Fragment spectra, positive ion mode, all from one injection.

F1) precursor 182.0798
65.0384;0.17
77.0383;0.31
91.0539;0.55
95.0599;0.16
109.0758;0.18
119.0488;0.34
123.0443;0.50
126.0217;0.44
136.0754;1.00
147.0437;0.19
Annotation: Fragments: 136.0754 C8H10NO+, 91.0539 C7H7+. Likely Tyrosine, NC(Cc1ccc(O)cc1)C(=O)O (C9H11NO3, [M+H]+). Likely class: Carboxylic acids and derivatives. Estimated probability 0.87. Eluted at 0.9 min.
Possible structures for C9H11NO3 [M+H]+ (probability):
  0.87 Tyrosine, NC(Cc1ccc(O)cc1)C(=O)O
  0.13 none of these

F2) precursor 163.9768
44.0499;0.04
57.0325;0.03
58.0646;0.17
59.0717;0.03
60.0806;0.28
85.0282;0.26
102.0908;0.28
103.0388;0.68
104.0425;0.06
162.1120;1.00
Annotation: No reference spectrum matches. No confident formula. Eluted at 0.5 min.

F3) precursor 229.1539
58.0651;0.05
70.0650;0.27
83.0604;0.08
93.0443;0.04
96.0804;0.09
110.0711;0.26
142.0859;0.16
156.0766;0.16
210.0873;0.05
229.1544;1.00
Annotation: Fragment formulas: 142.0859 C7H12NO2+, 96.0804 C6H10N+, 83.0604 C4H7N2+, 70.0650 C4H8N+. Likely Tmap, CC(C(=O)N1CCCC1C(=O)[O-])[N+](C)(C)C (C11H21N2O3, [M]+). Estimated probability 0.71. Eluted at 0.9 min.
Possible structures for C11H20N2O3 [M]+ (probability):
  0.71 Tmap, CC(C(=O)N1CCCC1C(=O)[O-])[N+](C)(C)C
  0.29 none of these

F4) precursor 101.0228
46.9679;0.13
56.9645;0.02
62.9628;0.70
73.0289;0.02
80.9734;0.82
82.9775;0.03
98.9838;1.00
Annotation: Ion formula probably C4H5O3+. Some main peaks are unassigned, so the spectrum may be mixed. Eluted at 1.0 min.

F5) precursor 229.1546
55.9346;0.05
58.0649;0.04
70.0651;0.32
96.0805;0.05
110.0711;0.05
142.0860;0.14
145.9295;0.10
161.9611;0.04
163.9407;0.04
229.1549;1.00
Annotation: Tentatively Tmap, CC(C(=O)N1CCCC1C(=O)[O-])[N+](C)(C)C (C11H21N2O3, [M]+). Likely class: Carboxylic acids and derivatives. This scan alone may not settle the call. Estimated probability 0.65. Eluted at 1.1 min.
Possible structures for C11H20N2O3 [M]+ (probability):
  0.65 Tmap, CC(C(=O)N1CCCC1C(=O)[O-])[N+](C)(C)C
  0.35 none of these

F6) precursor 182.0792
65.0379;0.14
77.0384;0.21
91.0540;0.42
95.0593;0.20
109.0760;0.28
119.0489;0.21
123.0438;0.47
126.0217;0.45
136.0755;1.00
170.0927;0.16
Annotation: Assigned ions: 136.0755 C8H10NO+, 123.0438 C7H7O2+, 91.0540 C7H7+. Likely Tyrosine, NC(Cc1ccc(O)cc1)C(=O)O (C9H11NO3, [M+H]+). Likely class: Carboxylic acids and derivatives. Estimated probability 0.85. Eluted at 0.9 min.
Possible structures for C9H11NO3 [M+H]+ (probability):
  0.85 Tyrosine, NC(Cc1ccc(O)cc1)C(=O)O
  0.15 none of these

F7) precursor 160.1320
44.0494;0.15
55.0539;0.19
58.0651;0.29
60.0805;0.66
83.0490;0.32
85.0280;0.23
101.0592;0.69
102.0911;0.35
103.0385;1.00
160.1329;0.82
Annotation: Main product ions: 101.0592 C5H9O2+, 60.0805 C3H10N+. Ion formula C8H18NO2+; adduct and structure open. Likely class: Organonitrogen compounds. Estimated probability 1.00. Eluted at 0.7 min.

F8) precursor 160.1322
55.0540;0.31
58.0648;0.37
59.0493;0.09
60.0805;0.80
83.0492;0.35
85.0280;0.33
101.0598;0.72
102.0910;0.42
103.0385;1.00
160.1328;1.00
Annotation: Assigned ions: 101.0598 C5H9O2+, 60.0805 C3H10N+. Ion formula C8H18NO2+; adduct and structure open. Likely class: Organonitrogen compounds. Estimated probability 1.00. Eluted at 0.6 min.

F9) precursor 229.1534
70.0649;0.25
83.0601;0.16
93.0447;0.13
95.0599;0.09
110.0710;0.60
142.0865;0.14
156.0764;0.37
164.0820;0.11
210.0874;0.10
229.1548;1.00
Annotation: Ion formula C11H21N2O3+; adduct and structure open. This scan alone may not settle the call. Eluted at 0.7 min.

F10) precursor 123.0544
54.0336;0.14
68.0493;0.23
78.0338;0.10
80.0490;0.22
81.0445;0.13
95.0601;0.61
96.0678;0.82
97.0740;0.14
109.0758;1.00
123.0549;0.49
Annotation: Fragment formulas: 95.0601 C5H7N2+, 80.0490 C5H6N+, 68.0493 C4H6N+. Ion formula C6H7N2O+; adduct and structure open. Some main peaks are unassigned, so the spectrum may be mixed. Eluted at 0.6 min.

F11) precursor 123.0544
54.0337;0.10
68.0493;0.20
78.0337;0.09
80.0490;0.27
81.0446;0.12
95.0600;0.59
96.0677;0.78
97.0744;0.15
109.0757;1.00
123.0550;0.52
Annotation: Assigned ions: 95.0600 C5H7N2+, 81.0446 C4H5N2+, 80.0490 C5H6N+, 78.0337 C5H4N+, 68.0493 C4H6N+, 54.0337 C3H4N+. Ion formula C6H7N2O+; adduct and structure open. Some main peaks are unassigned, so the spectrum may be mixed. Eluted at 0.7 min.

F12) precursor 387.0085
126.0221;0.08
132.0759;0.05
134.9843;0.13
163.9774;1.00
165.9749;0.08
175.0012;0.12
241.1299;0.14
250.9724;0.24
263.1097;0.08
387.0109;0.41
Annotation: Tentatively Inosine-5'-monophosphate, O=c1nc[nH]c2c1ncn2C1OC(COP(=O)(O)O)C(O)C1O (C10H13N4O8P, [M+K]+). Another ion of the same compound would help confirm this. Estimated probability 0.52. Eluted at 0.7 min.

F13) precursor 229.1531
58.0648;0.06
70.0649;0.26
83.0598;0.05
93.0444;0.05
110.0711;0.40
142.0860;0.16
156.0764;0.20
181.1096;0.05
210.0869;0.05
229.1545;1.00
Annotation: Fragments: 142.0860 C7H12NO2+, 70.0649 C4H8N+. Ion formula C11H21N2O3+; adduct and structure open. Estimated probability 0.91. Eluted at 0.8 min.

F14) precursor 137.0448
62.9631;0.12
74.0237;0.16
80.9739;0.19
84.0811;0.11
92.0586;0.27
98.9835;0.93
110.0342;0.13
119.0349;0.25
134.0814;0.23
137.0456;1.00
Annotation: Peaks explained: 119.0349 C5H3N4+, 110.0342 C4H4N3O+. Likely formula C5H4N4O ([M+H]+, ion C5H5N4O+). Eluted at 0.8 min.

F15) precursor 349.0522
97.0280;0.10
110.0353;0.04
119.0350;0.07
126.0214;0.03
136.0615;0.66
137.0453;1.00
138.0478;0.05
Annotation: Assigned ions: 137.0453 C5H5N4O+, 119.0350 C5H3N4+, 97.0280 C5H5O2+. Tentatively Inosine-5'-monophosphate, O=c1nc[nH]c2c1ncn2C1OC(COP(=O)(O)O)C(O)C1O (C10H13N4O8P, [M+H]+). Likely class: Purine nucleotides. Estimated probability 0.67. Eluted at 0.7 min.
Possible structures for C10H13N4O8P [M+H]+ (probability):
  0.67 Inosine-5'-monophosphate, O=c1nc[nH]c2c1ncn2C1OC(COP(=O)(O)O)C(O)C1O
  0.33 none of these

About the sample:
Organism or sample type: Mus musculus
MS platform: impact II
Preparation in this study: 10 mg tissue extracted with acetonitrile:methanol:water 2:2:1, dried, resuspended in acetonitrile-water 1:1; RP C18 UHPLC (BEH C18) on Bruker Impact II QTOF, positive mode.
Method: reversed-phase C18, positive mode, Impact II QTOF
Study: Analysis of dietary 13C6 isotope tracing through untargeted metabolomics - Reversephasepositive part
